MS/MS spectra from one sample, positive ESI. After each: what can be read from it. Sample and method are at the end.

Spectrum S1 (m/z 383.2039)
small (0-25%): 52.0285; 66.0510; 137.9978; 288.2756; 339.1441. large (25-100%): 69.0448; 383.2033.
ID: Ion formula C18H32NaO7+; adduct and structure open. This ion alone may not settle the call. Retention time: 464 s.

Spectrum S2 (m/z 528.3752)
small (0-25%): 57.0701 [C4H9+]; 71.0857 [C5H11+]; 89.0598 [C4H9O2+]; 133.0862; 511.3478 [C25H51O10+ (loss of NH3)]. large (25-100%): 185.1538 [C11H21O2+]; 528.3739 [C25H54NO10+ (precursor)].
ID: [M+NH4]+ of C25H50O10; best candidate, uncertain: CCCCCCCCC(=O)OCCOCCOCCOCCOCCOCCOCCOCCO. Likely class: Fatty Acyls. Estimated probability 0.66. Retention time: 467 s.
Ranked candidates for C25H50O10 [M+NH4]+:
0.66 CCCCCCCCC(=O)OCCOCCOCCOCCOCCOCCOCCOCCO
0.34 none of these

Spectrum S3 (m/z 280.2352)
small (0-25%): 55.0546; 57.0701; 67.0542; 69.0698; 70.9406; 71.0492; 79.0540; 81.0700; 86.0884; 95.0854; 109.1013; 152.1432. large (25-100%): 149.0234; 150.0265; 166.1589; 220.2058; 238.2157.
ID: Ion formula C18H31O2+; adduct and structure open. What was isolated is the M+1 isotope of that ion. Retention time: 466 s.

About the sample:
Sample origin: Pseudomonas aeruginosa
Instrument: Q Exactive
Study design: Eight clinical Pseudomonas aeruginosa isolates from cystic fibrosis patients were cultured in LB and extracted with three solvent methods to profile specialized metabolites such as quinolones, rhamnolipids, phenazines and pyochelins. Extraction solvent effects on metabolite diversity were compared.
Strain: isolate VVP3
Health: cystic fibrosis clinical isolate
Medium: Lysogeny Broth (LB)
Extract: methanol
Material: culture
Study: P aeruginosa specialized metabolome
